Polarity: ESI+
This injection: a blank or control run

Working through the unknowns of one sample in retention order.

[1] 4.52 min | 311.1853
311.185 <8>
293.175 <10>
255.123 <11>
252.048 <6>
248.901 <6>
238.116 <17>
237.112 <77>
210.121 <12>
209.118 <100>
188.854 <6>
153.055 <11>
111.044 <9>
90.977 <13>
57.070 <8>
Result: Likely formula C17H26O5 ([M+H]+, ion C17H27O5+).
Peaks:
  m/z 57.070 C4H9+
  m/z 111.044 C6H7O2+
  m/z 153.055 C8H9O3+
  m/z 209.118 C12H17O3+
  m/z 237.112 C13H17O4+ (loss of C4H10O)
  m/z 255.123 C13H19O5+ (loss of C4H8)
  m/z 293.175 C17H25O4+ (loss of H2O)
  m/z 311.185 C17H27O5+ (precursor)

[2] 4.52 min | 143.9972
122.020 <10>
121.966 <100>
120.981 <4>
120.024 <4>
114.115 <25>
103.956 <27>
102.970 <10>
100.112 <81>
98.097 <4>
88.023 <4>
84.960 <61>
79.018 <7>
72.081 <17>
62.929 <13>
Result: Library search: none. No confident formula. Small ions: 79.018 C5H3O+.

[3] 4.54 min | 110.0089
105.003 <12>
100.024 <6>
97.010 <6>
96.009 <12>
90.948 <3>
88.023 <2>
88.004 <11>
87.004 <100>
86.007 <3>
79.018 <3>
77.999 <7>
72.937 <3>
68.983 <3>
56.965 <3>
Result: Likely magnesium adduct ion: MgC3H4NO2+.

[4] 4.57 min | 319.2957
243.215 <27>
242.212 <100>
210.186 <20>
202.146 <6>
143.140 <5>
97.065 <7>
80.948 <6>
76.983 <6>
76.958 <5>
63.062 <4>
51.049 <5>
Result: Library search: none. Tentative formulas, best first: C17H39N2O3+ (33% of fragment height). Small ions: 97.065 C6H9O+.

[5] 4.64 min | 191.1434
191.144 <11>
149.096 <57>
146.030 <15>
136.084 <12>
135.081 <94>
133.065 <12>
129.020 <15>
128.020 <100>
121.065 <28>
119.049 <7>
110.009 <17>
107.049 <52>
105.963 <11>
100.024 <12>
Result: The ion is C13H19O+. This scan alone may not settle the call.
Peaks:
  m/z 107.049 C7H7O+ (loss of C6H12)
  m/z 119.049 C8H7O+ (loss of C5H12)
  m/z 121.065 C8H9O+ (loss of C5H10)
  m/z 133.065 C9H9O+ (loss of C4H10)
  m/z 135.081 C9H11O+ (loss of C4H8)
  m/z 149.096 C10H13O+ (loss of C3H6)
  m/z 191.144 C13H19O+ (precursor)

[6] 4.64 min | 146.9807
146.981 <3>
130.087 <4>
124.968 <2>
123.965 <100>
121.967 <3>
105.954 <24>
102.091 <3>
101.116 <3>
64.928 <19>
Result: Reads as inorganic or metal-containing ion.

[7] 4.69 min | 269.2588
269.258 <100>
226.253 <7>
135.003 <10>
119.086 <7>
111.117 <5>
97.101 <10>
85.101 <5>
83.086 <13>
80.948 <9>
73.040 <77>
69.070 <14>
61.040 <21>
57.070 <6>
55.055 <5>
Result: Likely formula C16H32N2O ([M+H]+, ion C16H33N2O+).
Peaks:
  m/z 55.055 C4H7+
  m/z 57.070 C4H9+
  m/z 69.070 C5H9+
  m/z 73.040 C2H5N2O+
  m/z 83.086 C6H11+
  m/z 85.101 C6H13+
  m/z 97.101 C7H13+
  m/z 111.117 C8H15+
  m/z 119.086 C9H11+
  m/z 226.253 C15H32N+ (loss of HNCO)
  m/z 269.258 C16H33N2O+ (precursor)

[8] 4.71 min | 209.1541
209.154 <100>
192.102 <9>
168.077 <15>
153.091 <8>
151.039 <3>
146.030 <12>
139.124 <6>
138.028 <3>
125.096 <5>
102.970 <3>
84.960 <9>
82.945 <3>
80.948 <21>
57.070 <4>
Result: The ion is C13H21O2+. This scan alone may not settle the call.

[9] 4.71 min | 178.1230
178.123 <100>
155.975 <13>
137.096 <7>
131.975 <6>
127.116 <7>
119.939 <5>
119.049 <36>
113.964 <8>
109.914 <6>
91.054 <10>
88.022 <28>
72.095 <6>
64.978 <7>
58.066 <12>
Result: The ion is C11H16NO+. This scan alone may not settle the call.

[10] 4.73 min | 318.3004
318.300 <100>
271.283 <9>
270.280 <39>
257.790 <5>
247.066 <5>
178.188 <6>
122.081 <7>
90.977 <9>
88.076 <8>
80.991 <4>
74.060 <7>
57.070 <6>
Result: Likely formula C18H39NO3 ([M+H]+, ion C18H40NO3+).
Peaks:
  m/z 57.070 C4H9+
  m/z 74.060 C3H8NO+
  m/z 88.076 C4H10NO+
  m/z 122.081 C4H12NO3+
  m/z 270.280 C17H36NO+ (loss of CH4O2)
  m/z 318.300 C18H40NO3+ (precursor)

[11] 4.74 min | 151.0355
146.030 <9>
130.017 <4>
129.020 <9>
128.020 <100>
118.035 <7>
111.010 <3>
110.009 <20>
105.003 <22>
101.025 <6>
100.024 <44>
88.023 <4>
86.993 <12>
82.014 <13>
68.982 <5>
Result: Likely magnesium adduct ion: MgC5H7N2O2+.

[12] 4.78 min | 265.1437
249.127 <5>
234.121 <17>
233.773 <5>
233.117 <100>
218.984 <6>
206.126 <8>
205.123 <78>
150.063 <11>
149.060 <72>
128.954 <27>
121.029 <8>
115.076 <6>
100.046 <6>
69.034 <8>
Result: Likely formula C15H20O4 ([M+H]+, ion C15H21O4+). This scan alone may not settle the call.
Peaks:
  m/z 69.034 C4H5O+
  m/z 115.076 C6H11O2+
  m/z 121.029 C7H5O2+
  m/z 149.060 C9H9O2+
  m/z 205.123 C13H17O2+ (loss of C2H4O2)
  m/z 233.117 C14H17O3+ (loss of CH4O)
Possible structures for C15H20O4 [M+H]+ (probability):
  methyl 6-(4-ethoxyphenyl)-6-oxohexanoate, CCOc1ccc(C(=O)CCCCC(=O)OC)cc1: 0.07
  CCOc1ccc(C(=O)CC(C)CC(=O)OC)cc1 (in silico): 0.03
  other: 0.90

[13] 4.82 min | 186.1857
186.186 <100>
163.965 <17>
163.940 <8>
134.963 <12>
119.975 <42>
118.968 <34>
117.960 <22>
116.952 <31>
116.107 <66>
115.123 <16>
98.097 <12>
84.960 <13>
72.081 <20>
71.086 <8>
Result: Likely formula C11H23NO ([M+H]+, ion C11H24NO+).

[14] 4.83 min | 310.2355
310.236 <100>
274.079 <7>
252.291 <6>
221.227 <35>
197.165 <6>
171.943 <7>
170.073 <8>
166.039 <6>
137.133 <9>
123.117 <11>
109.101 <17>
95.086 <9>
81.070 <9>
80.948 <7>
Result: Likely Lauryl diethanolamide, CCCCCCCCCCCC(=O)N(CCO)CCO or a close isomer (C16H33NO3, [M+Na]+). Class: Fatty Acyls. This ion alone may not settle the call.
Peaks:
  m/z 81.070 C6H9+
  m/z 95.086 C7H11+
  m/z 109.101 C8H13+
  m/z 123.117 C9H15+
  m/z 137.133 C10H17+
  m/z 221.227 C16H29+ (loss of H4NNaO3)
  m/z 310.236 C16H33NNaO3+ (precursor)

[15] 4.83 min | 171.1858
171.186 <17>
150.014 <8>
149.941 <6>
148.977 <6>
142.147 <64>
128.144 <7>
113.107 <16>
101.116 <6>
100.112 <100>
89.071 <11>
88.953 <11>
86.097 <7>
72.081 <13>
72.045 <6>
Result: Likely formula C10H22N2 ([M+H]+, ion C10H23N2+).
Peaks:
  m/z 72.081 C4H10N+ (loss of C6H13N)
  m/z 86.097 C5H12N+ (loss of C5H11N)
  m/z 100.112 C6H14N+ (loss of C4H9N)
  m/z 113.107 C6H13N2+ (loss of C4H10)
  m/z 128.144 C8H18N+ (loss of C2H5N)
  m/z 171.186 C10H23N2+ (precursor)
Possible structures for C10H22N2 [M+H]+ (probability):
  N,N,N',N'-tetraethylethene-1,2-diamine, CCN(C=CN(CC)CC)CC: 0.17
  other: 0.83
